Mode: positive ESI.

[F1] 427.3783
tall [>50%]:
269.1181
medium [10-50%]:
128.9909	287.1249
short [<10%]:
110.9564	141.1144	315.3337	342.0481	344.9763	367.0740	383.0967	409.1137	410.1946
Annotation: The ion is C26H51O4+. This scan alone may not settle the call. Some main peaks are unassigned, so the spectrum may be mixed. RT = 4.0 min

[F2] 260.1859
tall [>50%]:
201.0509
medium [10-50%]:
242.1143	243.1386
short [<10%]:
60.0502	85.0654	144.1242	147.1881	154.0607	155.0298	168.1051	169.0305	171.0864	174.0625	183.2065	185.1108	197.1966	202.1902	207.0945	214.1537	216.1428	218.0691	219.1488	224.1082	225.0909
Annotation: The ion is C13H26NO4+. This scan alone may not settle the call. Some main peaks are unassigned, so the spectrum may be mixed. RT = 3.8 min

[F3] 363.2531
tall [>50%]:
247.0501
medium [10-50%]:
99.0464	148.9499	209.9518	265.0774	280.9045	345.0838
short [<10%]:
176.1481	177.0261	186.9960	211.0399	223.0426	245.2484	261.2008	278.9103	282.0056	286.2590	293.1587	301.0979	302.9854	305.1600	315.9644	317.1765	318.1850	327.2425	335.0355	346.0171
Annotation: Ion formula probably C22H35O4+. This scan alone may not settle the call. Some main peaks are unassigned, so the spectrum may be mixed. RT = 3.9 min

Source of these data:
Sample origin: Homo sapiens
MS platform: LTQ Orbitrap Velos
This injection: material: cultured lung cells, lipid extract; method: lipidomics LC-MS/MS, positive mode, C18 column, LTQ Orbitrap Velos; treatment: mock infection; extract: MPLEx chloroform/methanol, organic phase (lipids); strain: Calu-3; time: 0 h
Title: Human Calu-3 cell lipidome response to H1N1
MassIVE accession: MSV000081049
